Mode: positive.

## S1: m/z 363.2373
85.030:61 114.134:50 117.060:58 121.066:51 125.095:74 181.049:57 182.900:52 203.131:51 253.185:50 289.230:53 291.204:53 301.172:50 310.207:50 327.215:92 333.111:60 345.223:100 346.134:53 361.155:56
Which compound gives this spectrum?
Tentative composition C18H35O7+. This ion alone may not settle the call. Much of the strong signal is not assigned to this ion. It comes off at 231 s.

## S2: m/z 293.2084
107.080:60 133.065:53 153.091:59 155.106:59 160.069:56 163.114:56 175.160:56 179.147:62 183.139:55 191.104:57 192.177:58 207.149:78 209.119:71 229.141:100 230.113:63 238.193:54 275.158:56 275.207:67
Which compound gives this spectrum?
Tentative composition C18H29O3+. A better scan would help confirm this. Much of the strong signal is not assigned to this ion. It comes off at 236 s.

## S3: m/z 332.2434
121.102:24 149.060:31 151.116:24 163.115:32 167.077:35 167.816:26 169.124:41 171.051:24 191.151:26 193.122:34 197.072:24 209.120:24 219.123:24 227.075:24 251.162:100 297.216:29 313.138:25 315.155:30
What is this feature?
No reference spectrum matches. No confident formula. By mass alone: 121.102 C9H13+. It comes off at 243 s.

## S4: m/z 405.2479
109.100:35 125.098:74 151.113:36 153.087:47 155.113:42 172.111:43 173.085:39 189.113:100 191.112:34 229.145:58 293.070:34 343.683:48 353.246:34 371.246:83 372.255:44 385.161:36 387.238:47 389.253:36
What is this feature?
Composition C20H37O8+; not identified further. A better scan would help confirm this. Much of the strong signal is not assigned to this ion. It comes off at 277 s.

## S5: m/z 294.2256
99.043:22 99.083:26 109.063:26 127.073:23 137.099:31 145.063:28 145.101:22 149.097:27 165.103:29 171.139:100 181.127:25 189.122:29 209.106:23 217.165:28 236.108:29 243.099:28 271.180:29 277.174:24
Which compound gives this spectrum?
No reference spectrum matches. No confident formula. It comes off at 287 s.

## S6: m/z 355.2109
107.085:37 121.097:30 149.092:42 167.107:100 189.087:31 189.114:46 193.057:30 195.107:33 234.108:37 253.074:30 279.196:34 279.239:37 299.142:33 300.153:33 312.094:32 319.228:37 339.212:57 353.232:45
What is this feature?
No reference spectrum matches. No confident formula. By mass alone: 121.097 C4H13N2O2+, 107.085 C8H11+. It comes off at 288 s.

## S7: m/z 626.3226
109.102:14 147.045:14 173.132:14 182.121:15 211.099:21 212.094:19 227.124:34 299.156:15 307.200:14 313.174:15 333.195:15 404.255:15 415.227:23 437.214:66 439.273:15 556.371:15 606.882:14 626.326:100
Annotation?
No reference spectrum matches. No confident formula. By mass alone: 173.132 C13H17+, 109.102 C8H13+. It comes off at 325 s.

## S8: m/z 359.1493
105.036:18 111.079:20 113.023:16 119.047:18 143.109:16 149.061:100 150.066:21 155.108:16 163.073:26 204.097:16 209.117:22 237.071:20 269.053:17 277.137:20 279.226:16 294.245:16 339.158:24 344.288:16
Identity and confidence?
Likely formula C20H22O6 ([M+H]+, ion C20H23O6+). Much of the strong signal is not assigned to this ion. It comes off at 339 s.

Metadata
Source given for the study: Homo sapiens
Mass spectrometer: maXis
Preparation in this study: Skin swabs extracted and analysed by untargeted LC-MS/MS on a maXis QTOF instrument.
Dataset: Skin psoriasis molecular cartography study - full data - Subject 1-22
